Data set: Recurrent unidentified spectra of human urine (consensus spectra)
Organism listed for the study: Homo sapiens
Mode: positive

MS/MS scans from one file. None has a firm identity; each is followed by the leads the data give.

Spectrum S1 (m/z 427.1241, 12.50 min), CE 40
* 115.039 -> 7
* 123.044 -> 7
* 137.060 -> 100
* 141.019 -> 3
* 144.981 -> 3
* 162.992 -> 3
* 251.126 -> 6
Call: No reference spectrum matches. Formula: undetermined. Small ions: 137.060 C8H9O2+, 123.044 C7H7O2+, 115.039 C5H7O3+.

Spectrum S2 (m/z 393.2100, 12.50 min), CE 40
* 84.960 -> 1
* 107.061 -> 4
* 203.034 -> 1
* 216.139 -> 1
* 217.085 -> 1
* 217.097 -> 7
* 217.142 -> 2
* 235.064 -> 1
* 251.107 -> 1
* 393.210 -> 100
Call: Composition C16H34NaO9+; not identified further. Another ion of the same compound would help confirm this.

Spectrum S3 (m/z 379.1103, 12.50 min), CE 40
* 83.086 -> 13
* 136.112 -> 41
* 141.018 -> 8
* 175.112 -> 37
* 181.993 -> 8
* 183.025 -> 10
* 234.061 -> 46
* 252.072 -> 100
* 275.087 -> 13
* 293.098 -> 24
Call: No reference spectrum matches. Formula candidates: C12H19N4O10+ 0.28. Small ions: 141.018 C6H5O4+, 136.112 C9H14N+, 83.086 C6H11+.

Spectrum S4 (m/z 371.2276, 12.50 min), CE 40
* 81.070 -> 5 "C6H9+"
* 87.044 -> 4 "C4H7O2+"
* 89.060 -> 100 "C4H9O2+"
* 107.085 -> 3
* 133.086 -> 13 "C6H13O3+"
* 195.011 -> 16
* 195.065 -> 14 "C10H11O4+"
* 200.037 -> 4
* 213.080 -> 6
* 226.052 -> 4
Call: [M+H]+ of C16H34O9; best candidate, uncertain: Octaethylene glycol, OCCOCCOCCOCCOCCOCCOCCOCCO. Confidence 0.62.
Candidates for C16H34O9 [M+H]+, with the chance of each: Octaethylene glycol, OCCOCCOCCOCCOCCOCCOCCOCCO, p=62% | none of these, p=38%

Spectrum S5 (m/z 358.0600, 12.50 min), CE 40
* 81.034 -> 6 "C5H5O+"
* 85.028 -> 6 "C4H5O2+"
* 115.054 -> 4 "C9H7+"
* 143.049 -> 4 "C10H7O+"
* 147.044 -> 12 "C9H7O2+"
* 161.060 -> 20 "C10H9O2+"
* 171.044 -> 10 "C11H7O2+"
* 178.227 -> 9
* 189.055 -> 100 "C11H9O3+"
* 269.012 -> 13 "C11H9O6S+ (loss of C3H7NO2)"
Call: Composition C14H16NO8S+; not identified further. This scan alone may not settle the call. Confidence 0.92.

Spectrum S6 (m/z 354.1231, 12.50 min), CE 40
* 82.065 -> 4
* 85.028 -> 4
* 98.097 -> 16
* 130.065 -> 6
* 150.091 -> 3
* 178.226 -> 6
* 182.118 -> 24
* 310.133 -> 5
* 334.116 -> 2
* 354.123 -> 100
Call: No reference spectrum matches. Formula: undetermined. Mass differences fit CO2 to 310.133. Small ions: 150.091 C9H12NO+, 130.065 C9H8N+, 98.097 C6H12N+, 85.028 C4H5O2+, 82.065 C5H8N+. Possible markers: 130.065 (indole methylene).

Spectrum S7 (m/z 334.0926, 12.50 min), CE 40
* 84.960 -> 4
* 85.028 -> 5 "C4H5O2+"
* 86.096 -> 6
* 120.081 -> 10 "C8H10N+"
* 130.065 -> 100 "C9H8N+"
* 141.018 -> 5 "C6H5O4+"
* 170.059 -> 5 "C11H8NO+"
* 178.228 -> 5
* 184.076 -> 5 "C12H10NO+"
* 262.985 -> 4
Call: Best ion formula, uncertain: C16H16NO7+. Confidence 0.85.

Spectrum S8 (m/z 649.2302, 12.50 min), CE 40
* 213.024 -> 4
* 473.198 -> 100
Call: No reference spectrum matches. Formula candidates: C23H41N2O19+ 0.67; C35H37O12+ 0.16. If right, neutral C23H40N2O19, [M+H]+. Under C23H41N2O19+: fragment formulas: 473.198 C17H33N2O13+, 213.024 C5H9O9+. Mass differences fit C6H8O6 to 473.198.

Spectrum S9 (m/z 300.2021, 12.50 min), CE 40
* 87.044 -> 3
* 89.060 -> 100 "C4H9O2+ (piece *CCOCCO)"
* 133.086 -> 15 "C6H13O3+ (piece *CCOCCOCCO)"
* 216.098 -> 7
* 256.133 -> 3
* 257.124 -> 7
Call: [M+NH4]+ of C12H26O7, probably Hexaethylene glycol, OCCOCCOCCOCCOCCOCCO. Class: Organooxygen compounds. Confidence 0.86.
Candidates for C12H26O7 [M+NH4]+, with the chance of each: Hexaethylene glycol, OCCOCCOCCOCCOCCOCCO, p=86% | none of these, p=14%

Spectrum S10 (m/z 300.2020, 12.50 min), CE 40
* 55.018 -> 15 "C3H3O+"
* 56.965 -> 11
* 85.029 -> 16 "C4H5O2+"
* 89.060 -> 100 "C4H9O2+"
* 97.065 -> 28 "C6H9O+"
* 103.007 -> 9
* 133.086 -> 12 "C6H13O3+"
* 138.092 -> 60
* 146.060 -> 19
* 186.991 -> 9
Call: Best ion formula, uncertain: C12H30NO7+. This scan alone may not settle the call. Confidence 0.88.

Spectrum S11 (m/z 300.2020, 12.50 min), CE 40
* 55.018 -> 9 "C3H3O+"
* 85.029 -> 15 "C4H5O2+"
* 89.060 -> 100 "C4H9O2+"
* 97.065 -> 23 "C6H9O+"
* 133.086 -> 14 "C6H13O3+"
* 138.092 -> 8
* 157.076 -> 9
* 200.059 -> 7
* 240.091 -> 11
* 258.101 -> 20
Call: [M+NH4]+ of C12H26O7; best candidate, uncertain: Hexaethylene glycol, OCCOCCOCCOCCOCCOCCO. This scan alone may not settle the call. Confidence 0.58.
Candidates for C12H26O7 [M+NH4]+, with the chance of each: Hexaethylene glycol, OCCOCCOCCOCCOCCOCCO, p=58% | none of these, p=42%

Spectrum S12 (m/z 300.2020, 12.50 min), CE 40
* 55.018 -> 7 "C3H3O+"
* 85.029 -> 10 "C4H5O2+"
* 89.060 -> 100 "C4H9O2+"
* 97.065 -> 14 "C6H9O+"
* 133.086 -> 14 "C6H13O3+"
* 157.076 -> 4
* 216.098 -> 6
* 238.083 -> 8
* 256.094 -> 17
* 257.124 -> 5
Call: [M+NH4]+ of C12H26O7; best candidate, uncertain: Hexaethylene glycol, OCCOCCOCCOCCOCCOCCO. Class: Organooxygen compounds. Confidence 0.62.
Candidates for C12H26O7 [M+NH4]+, with the chance of each: Hexaethylene glycol, OCCOCCOCCOCCOCCOCCO, p=62% | none of these, p=38%

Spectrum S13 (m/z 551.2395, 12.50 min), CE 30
* 251.107 -> 77 "C17H15O2+"
* 269.118 -> 85 "C17H17O3+"
* 287.128 -> 10 "C17H19O4+"
* 319.133 -> 18 "C21H19O3+"
* 336.160 -> 100 "C21H22NO3+"
* 337.144 -> 8 "C21H21O4+"
* 354.170 -> 9 "C21H24NO4+"
* 379.190 -> 6 "C24H27O4+"
* 446.234 -> 8 "C28H32NO4+"
* 463.259 -> 8 "C28H35N2O4+ (loss of C2O4)"
Call: Ion C30H35N2O8+, likely [2M+H]+ of C15H17NO4; structure open. Another ion of the same compound would help confirm this. Confidence 0.85.

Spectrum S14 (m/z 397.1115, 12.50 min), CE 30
* 175.112 -> 15 "C12H15O+"
* 179.038 -> 3
* 203.070 -> 3
* 221.079 -> 100 "C10H14NaO4+"
* 221.115 -> 3
Call: Best ion formula, uncertain: C16H22NaO10+. Confidence 0.62.

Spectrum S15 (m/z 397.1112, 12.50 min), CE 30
* 175.112 -> 13 "C12H15O+"
* 203.070 -> 4
* 221.079 -> 100 "C10H14NaO4+"
* 221.115 -> 4
* 249.044 -> 3
Call: Best ion formula, uncertain: C16H22NaO10+. Confidence 0.62.

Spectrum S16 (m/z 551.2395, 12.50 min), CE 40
* 160.028 -> 6
* 184.065 -> 8
* 210.080 -> 5
* 227.071 -> 9 "C14H11O3+"
* 251.107 -> 100 "C17H15O2+"
* 252.091 -> 7
* 269.118 -> 95 "C17H17O3+"
* 287.128 -> 10 "C17H19O4+"
* 319.133 -> 6 "C21H19O3+"
* 336.160 -> 7 "C21H22NO3+"
Call: Ion C30H35N2O8+, likely [2M+H]+ of C15H17NO4; structure open. Another ion of the same compound would help confirm this. Confidence 0.86.

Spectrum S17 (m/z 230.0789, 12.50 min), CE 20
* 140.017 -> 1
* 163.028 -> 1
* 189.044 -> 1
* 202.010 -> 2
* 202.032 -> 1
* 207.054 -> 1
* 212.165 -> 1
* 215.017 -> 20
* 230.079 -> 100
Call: Composition C11H13NNaO3+; not identified further. Another ion of the same compound would help confirm this.

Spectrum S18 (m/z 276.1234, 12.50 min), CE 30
* 55.055 -> 60 "C4H7+"
* 69.070 -> 17 "C5H9+"
* 83.086 -> 55 "C6H11+"
* 130.050 -> 44 "C5H8NO3+"
* 147.077 -> 21
* 203.034 -> 35 "C11H7O4+ (loss of C4H11N)"
* 251.107 -> 100
* 253.140 -> 13
* 269.118 -> 55
* 276.123 -> 14 "C15H18NO4+ precursor"
Call: Ion C15H18NO4+, likely [M+H]+ of C15H17NO4; structure open. This scan alone may not settle the call. Confidence 0.87.
Candidates for C15H17NO4 [M+H]+, with the chance of each: 3-benzoyloxy-8-azabicyclo[3.2.1]octane-2-carboxylic acid, O=C(OC1CC2CCC(N2)C1C(=O)O)c1ccccc1, p=41% | O=C(OCC1=CC[N+]2([O-])CCC(O)C12)c1ccccc1, p=8% | none of these, p=51%

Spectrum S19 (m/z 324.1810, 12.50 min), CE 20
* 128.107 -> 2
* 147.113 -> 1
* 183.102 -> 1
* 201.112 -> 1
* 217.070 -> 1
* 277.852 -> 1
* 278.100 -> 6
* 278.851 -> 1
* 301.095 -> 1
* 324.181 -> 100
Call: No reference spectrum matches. Formula: undetermined. Small ions: 147.113 C6H15N2O2+, 128.107 C7H14NO+.

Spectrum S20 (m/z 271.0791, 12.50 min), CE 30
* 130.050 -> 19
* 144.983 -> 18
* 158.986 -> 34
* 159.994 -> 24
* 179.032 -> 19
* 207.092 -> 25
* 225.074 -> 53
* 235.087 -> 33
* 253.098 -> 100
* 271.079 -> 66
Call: Ion C10H16NaO7+, likely [M+Na]+ of C10H16O7; structure open. Much of the strong signal is not assigned to this ion.

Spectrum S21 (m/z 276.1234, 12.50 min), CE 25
* 55.054 -> 60 "C4H7+"
* 69.070 -> 19 "C5H9+"
* 83.086 -> 57 "C6H11+"
* 130.050 -> 49 "C5H8NO3+"
* 147.077 -> 21
* 203.034 -> 31 "C11H7O4+ (loss of C4H11N)"
* 210.080 -> 13
* 251.107 -> 100
* 269.118 -> 58
* 276.122 -> 22 "C15H18NO4+ precursor"
Call: Ion C15H18NO4+, likely [M+H]+ of C15H17NO4; structure open. This scan alone may not settle the call. Confidence 0.87.
Candidates for C15H17NO4 [M+H]+, with the chance of each: 3-benzoyloxy-8-azabicyclo[3.2.1]octane-2-carboxylic acid, O=C(OC1CC2CCC(N2)C1C(=O)O)c1ccccc1, p=41% | O=C(OCC1=CC[N+]2([O-])CCC(O)C12)c1ccccc1, p=8% | none of these, p=51%

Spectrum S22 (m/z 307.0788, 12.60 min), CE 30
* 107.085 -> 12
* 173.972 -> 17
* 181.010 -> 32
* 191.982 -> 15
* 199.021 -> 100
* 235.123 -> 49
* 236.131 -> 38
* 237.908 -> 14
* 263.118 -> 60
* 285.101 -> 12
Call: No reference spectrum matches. Formula: undetermined. Small ions: 107.085 C8H11+.

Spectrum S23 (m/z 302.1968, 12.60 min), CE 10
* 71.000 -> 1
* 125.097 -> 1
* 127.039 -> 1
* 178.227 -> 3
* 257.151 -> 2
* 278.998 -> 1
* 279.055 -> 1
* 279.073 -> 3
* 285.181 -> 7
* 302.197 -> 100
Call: Composition C15H28NO5+; not identified further. This scan alone may not settle the call.

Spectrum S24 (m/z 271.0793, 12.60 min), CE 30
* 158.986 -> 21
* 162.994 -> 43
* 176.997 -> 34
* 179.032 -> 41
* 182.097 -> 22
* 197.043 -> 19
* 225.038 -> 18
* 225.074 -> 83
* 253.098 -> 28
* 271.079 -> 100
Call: Best ion formula, uncertain: C10H16NaO7+.

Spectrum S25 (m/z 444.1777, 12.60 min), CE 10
* 123.101 -> 4
* 153.896 -> 4
* 178.227 -> 11
* 182.082 -> 17 "C9H12NO3+"
* 235.108 -> 35 "C12H15N2O3+"
* 263.103 -> 98 "C13H15N2O4+"
* 416.030 -> 6
* 426.167 -> 14 "C22H24N3O6+ (loss of H2O)"
* 439.846 -> 4
* 444.178 -> 100 "C22H26N3O7+ precursor"
Call: Best ion formula, uncertain: C22H26N3O7+. This scan alone may not settle the call. Confidence 0.70.
Candidates for C22H25N3O7 [M+H]+, with the chance of each: Phe-Tyr-Asp, NC(Cc1ccccc1)C(=O)NC(Cc1ccc(O)cc1)C(=O)NC(CC(=O)O)C(=O)O, p=5% | Phe-Asp-Tyr, NC(Cc1ccccc1)C(=O)NC(CC(=O)O)C(=O)NC(Cc1ccc(O)cc1)C(=O)O, p=4% | Asp-Phe-Tyr, NC(CC(=O)O)C(=O)NC(Cc1ccccc1)C(=O)NC(Cc1ccc(O)cc1)C(=O)O, p=4% | none of these, p=87%

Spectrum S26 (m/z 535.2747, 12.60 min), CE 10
* 279.132 -> 100 "C12H20N2NaO4+"
Call: Composition C24H40N4NaO8+; not identified further. This scan alone may not settle the call. Confidence 0.95.

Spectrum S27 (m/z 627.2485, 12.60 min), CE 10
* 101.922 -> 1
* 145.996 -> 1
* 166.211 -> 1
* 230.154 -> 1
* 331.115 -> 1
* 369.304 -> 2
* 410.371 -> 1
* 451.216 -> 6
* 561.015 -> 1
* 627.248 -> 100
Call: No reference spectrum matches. Formula: undetermined. Mass differences fit C6H8O6 to 451.216.

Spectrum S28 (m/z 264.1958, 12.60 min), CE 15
* 58.065 -> 100 "C3H8N+"
* 121.064 -> 5 "C8H9O+"
* 158.885 -> 5
* 195.023 -> 8
* 218.979 -> 4
* 240.909 -> 6
* 241.074 -> 8
* 246.097 -> 7
* 259.085 -> 5
* 264.196 -> 59 "C16H26NO2+ precursor"
Call: Ion C16H26NO2+, likely [M+H]+ of C16H25NO2; structure open. Confidence 0.78.
Candidates for C16H25NO2 [M+H]+, with the chance of each: Tramadol, COc1cccc(C2(O)CCCCC2CN(C)C)c1, p=17% | Desvenlafaxine, CN(C)CC(c1ccc(O)cc1)C1(O)CCCCC1, p=4% | none of these, p=79%

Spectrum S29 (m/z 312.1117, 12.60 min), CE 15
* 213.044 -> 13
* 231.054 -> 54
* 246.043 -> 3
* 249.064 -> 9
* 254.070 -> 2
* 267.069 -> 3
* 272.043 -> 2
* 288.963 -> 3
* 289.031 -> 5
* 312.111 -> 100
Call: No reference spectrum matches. Formula candidates: C11H22NO7S+ 0.23.

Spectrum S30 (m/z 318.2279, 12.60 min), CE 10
* 241.144 -> 2 "C13H21O4+ (loss of C3H11NO)"
* 300.041 -> 1
* 318.228 -> 100 "C16H32NO5+ precursor"
Call: Composition C16H32NO5+; not identified further. Class: Fatty Acyls. This scan alone may not settle the call. Confidence 0.97.

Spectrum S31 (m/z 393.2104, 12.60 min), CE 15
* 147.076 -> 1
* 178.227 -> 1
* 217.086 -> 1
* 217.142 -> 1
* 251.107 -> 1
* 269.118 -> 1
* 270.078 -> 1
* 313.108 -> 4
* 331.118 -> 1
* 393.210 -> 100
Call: Composition C16H34NaO9+; not identified further. Another ion of the same compound would help confirm this.

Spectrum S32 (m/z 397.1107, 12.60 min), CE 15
* 178.225 -> 5
* 199.021 -> 5 "C6H8NaO6+"
* 221.078 -> 100 "C10H14NaO4+"
* 397.110 -> 22 "C16H22NaO10+ precursor"
Call: Ion C16H22NaO10+, likely [M+Na]+ of C16H22O10; structure open. This scan alone may not settle the call. Confidence 0.88.

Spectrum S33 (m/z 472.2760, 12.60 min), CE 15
* 133.086 -> 4
* 199.097 -> 3
* 261.133 -> 3
* 305.160 -> 3
* 455.249 -> 100 "C20H39O11+ (loss of NH3)"
* 472.276 -> 8 "C20H42NO11+ precursor"
Call: Ion C20H42NO11+, likely [M+NH4]+ of C20H38O11; structure open. Confidence 0.72.

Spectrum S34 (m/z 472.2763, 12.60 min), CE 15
* 178.227 -> 7
* 305.160 -> 8
* 427.129 -> 4
* 455.250 -> 100 "C20H39O11+ (loss of NH3)"
* 472.276 -> 6 "C20H42NO11+ precursor"
Call: Ion C20H42NO11+, likely [M+NH4]+ of C20H38O11; structure open. Confidence 0.71.
